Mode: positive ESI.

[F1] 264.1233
83.0493 88 <C5H7O+>
84.0446 96 <C4H6NO+>
85.0287 70 <C4H5O2+>
99.0441 49 <C5H7O2+>
104.0707 89 <C4H10NO2+>
110.0604 49 <C6H8NO+>
111.0442 137 <C6H7O2+>
126.0551 167 <C6H8NO2+>
128.0708 79 <C6H10NO2+>
144.0658 83 <C6H10NO3+>
214.1076 89 <C10H16NO4+ (loss of C4H2)>
232.1182 203
246.1119 65 <C14H16NO3+ (loss of H2O)>
264.1239 999 <C14H18NO4+ (precursor)>
What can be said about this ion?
Ion formula C14H18NO4+; adduct and structure open. (p = 0.99). It comes off at 1.3 min.

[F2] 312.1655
97.0286 541 <C5H5O2+>
111.0441 326 <C6H7O2+>
127.0392 999 <C6H7O3+>
139.0392 465 <C7H7O3+>
155.0341 554 <C7H7O4+>
167.0339 305 <C8H7O4+>
171.0654 213 <C8H11O4+>
185.0443 600
199.0607 243 <C9H11O5+>
245.0662 844
252.1602 269
267.1348 342
295.0917 229
295.1259 468
Which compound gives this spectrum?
Best ion formula, uncertain: C12H26NO8+. Another ion of the same compound would help confirm this. (p = 0.89). It comes off at 1.4 min.

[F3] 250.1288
98.0602 459 <C5H8NO+>
111.0442 562 <C6H7O2+>
118.0500 364 <C4H8NO3+>
124.0759 735 <C7H10NO+>
126.0551 387 <C6H8NO2+>
138.0551 999 <C7H8NO2+>
140.0706 411 <C7H10NO2+>
141.0547 446 <C7H9O3+>
158.0815 591 <C7H12NO3+ (loss of C3H8O3)>
168.0656 311 <C8H10NO3+ (loss of C2H10O3)>
200.0920 292 <C9H14NO4+ (loss of CH6O2)>
218.1025 974 <C9H16NO5+ (loss of CH4O)>
232.0969 460
232.1172 277 <C10H18NO5+ (loss of H2O)>
What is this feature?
C10H20NO6+; most likely C10H19NO6 as [M+H]+. No structure assigned. (p = 0.84). It comes off at 1.4 min.

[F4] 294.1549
85.0283 387 <C4H5O2+>
111.0441 382 <C6H7O2+>
124.0755 435 <C7H10NO+>
140.0704 496 <C7H10NO2+>
156.0659 295 <C7H10NO3+>
161.0960 299 <C11H13O+>
194.1023 294 <C7H16NO5+>
201.0657 622
203.1073 303
221.1174 515
244.1190 763 <C11H18NO5+ (loss of CH6O2)>
262.1292 999 <C11H20NO6+ (loss of CH4O)>
276.1251 418
277.1184 497
Which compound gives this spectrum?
C12H24NO7+; most likely C12H23NO7 as [M+H]+. No structure assigned. Likely class: Organooxygen compounds. This scan alone may not settle the call. (p = 0.91). It comes off at 1.4 min.

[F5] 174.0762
82.0290 27
86.0602 25
88.0758 25
96.0445 65 <C5H6NO+ (loss of C2H6O3)>
100.0394 454 <C4H6NO2+ (loss of C3H6O2)>
114.0551 126 <C5H8NO2+ (loss of C2H4O2)>
115.0392 25
118.0500 31
125.0236 31
128.0707 57 <C6H10NO2+ (loss of CH2O2)>
132.0657 999 <C5H10NO3+ (loss of C2H2O)>
142.0501 365 <C6H8NO3+ (loss of CH4O)>
156.0658 56 <C7H10NO3+ (loss of H2O)>
174.0763 89 <C7H12NO4+ (precursor)>
What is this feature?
C7H12NO4+; most likely C7H11NO4 as [M+H]+. No structure assigned. (p = 0.90). It comes off at 1.5 min.

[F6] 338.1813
84.0446 355 <C4H6NO+>
87.0442 160 <C4H7O2+>
88.0757 144 <C4H10NO+>
98.0602 148 <C5H8NO+>
128.0705 208 <C6H10NO2+>
130.0866 245 <C6H12NO2+>
144.1020 211 <C7H14NO2+>
146.0812 468 <C6H12NO3+>
160.0970 153 <C7H14NO3+>
288.1446 183 <C13H22NO6+ (loss of CH6O2)>
294.1714 140
306.1554 999 <C13H24NO7+ (loss of CH4O)>
320.1232 170
321.1080 254
What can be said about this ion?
C14H28NO8+; most likely C14H27NO8 as [M+H]+. No structure assigned. (p = 0.82). It comes off at 1.5 min.

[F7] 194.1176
121.0884 22 <C8H11N+•>
134.0598 16 <C8H8NO+ (loss of C3H8O)>
135.0442 75 <C8H7O2+ (loss of C3H9N)>
138.0662 19
148.0756 65 <C9H10NO+ (loss of C2H6O)>
148.1122 40 <C10H14N+ (loss of CH2O2)>
152.0711 41 <C8H10NO2+ (loss of C3H6)>
162.0551 34
166.0862 26 <C9H12NO2+ (loss of C2H4)>
170.9731 22
176.0706 189
176.1064 83 <C11H14NO+ (loss of H2O)>
177.1022 20
194.1173 999 <C11H16NO2+ (precursor)>
Identity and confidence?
C11H16NO2+; most likely C11H15NO2 as [M+H]+. No structure assigned. (p = 0.80). It comes off at 1.5 min.

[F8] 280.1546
127.0393 12 <C6H7O3+>
128.0424 12
134.0966 16 <C9H12N+>
149.0234 18 <C8H5O3+>
150.0270 14
163.0868 26
164.0704 11 <C9H10NO2+>
168.0658 16 <C8H10NO3+>
182.1177 21 <C10H16NO2+ (loss of C5H6O2)>
234.1497 12 <C14H20NO2+ (loss of CH2O2)>
262.1094 22
262.1444 25 <C15H20NO3+ (loss of H2O)>
263.1033 13
280.1551 999 <C15H22NO4+ (precursor)>
Identity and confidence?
Ion formula C15H22NO4+; adduct and structure open. (p = 0.90). It comes off at 1.6 min.

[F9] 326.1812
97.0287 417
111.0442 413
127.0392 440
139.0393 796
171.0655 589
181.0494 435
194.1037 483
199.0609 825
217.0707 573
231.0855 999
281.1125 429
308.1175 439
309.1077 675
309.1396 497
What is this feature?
Best ion formula, uncertain: C13H28NO8+. This spectrum alone may not be enough to confirm it. It comes off at 1.6 min.

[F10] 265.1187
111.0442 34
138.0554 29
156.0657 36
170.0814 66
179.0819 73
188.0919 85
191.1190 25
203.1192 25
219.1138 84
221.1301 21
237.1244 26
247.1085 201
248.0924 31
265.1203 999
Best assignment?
Precursor loses NH3 to 248.0924, H2O to 247.1085, CO to 237.1244, CH2O2 to 219.1138. Small ions: 170.0814 C8H12NO3+, 156.0657 C7H10NO3+, 138.0554 C7H8NO2+, 111.0442 C6H7O2+. It comes off at 1.7 min.

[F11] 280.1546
111.0444 17 <C6H7O2+>
134.0966 22 <C9H12N+>
146.0601 13 <C9H8NO+>
149.0237 21 <C8H5O3+>
150.0267 18
163.0866 56
181.0974 17
182.1180 40 <C10H16NO2+ (loss of C5H6O2)>
234.1492 16 <C14H20NO2+ (loss of CH2O2)>
235.1082 14
262.1051 30
262.1453 27
263.1036 19
280.1552 999 <C15H22NO4+ (precursor)>
What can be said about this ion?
Best ion formula, uncertain: C15H22NO4+. (p = 0.85). It comes off at 1.7 min.

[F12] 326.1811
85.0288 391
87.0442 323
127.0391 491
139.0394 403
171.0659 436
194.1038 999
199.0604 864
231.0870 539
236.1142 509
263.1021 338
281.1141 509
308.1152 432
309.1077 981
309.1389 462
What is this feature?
Best ion formula, uncertain: C13H28NO8+. This spectrum alone may not be enough to confirm it. It comes off at 1.7 min.

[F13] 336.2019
85.0286 21
99.0440 38
111.0444 22
128.0707 29
144.1022 113 <C7H14NO2+>
160.0966 24
162.1127 999 <C7H16NO3+>
174.1126 26
176.1289 21
283.0796 21
304.1764 275 <C14H26NO6+ (loss of CH4O)>
318.1048 20
318.1427 37
336.2049 348 <C15H30NO7+ (precursor)>
Which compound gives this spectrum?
C15H30NO7+; most likely C15H29NO7 as [M+H]+. No structure assigned. (p = 0.71). It comes off at 1.7 min.

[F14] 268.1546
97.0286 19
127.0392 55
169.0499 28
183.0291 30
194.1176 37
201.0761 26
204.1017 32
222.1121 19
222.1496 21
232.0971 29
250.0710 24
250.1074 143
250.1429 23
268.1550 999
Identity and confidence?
Ion formula C14H22NO4+; adduct and structure open. It comes off at 1.7 min.

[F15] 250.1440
111.0438 21 <C6H7O2+>
126.0550 36 <C6H8NO2+>
140.0707 18 <C7H10NO2+>
168.0658 19 <C8H10NO3+ (loss of C6H10)>
176.1070 27 <C11H14NO+ (loss of C3H6O2)>
182.0815 15 <C9H12NO3+ (loss of C5H8)>
200.0916 32
204.1021 19 <C12H14NO2+ (loss of C2H6O)>
206.1183 14 <C12H16NO2+ (loss of C2H4O)>
218.1023 30
232.0963 55
232.1335 54 <C14H18NO2+ (loss of H2O)>
233.1372 15
250.1443 999 <C14H20NO3+ (precursor)>
Which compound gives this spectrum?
Ion formula C14H20NO3+; adduct and structure open. (p = 1.00). It comes off at 1.8 min.

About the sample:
Source given for the study: Ocean Environmental Samples
Mass spectrometer: Q Exactive
Method: Q Exactive
Project: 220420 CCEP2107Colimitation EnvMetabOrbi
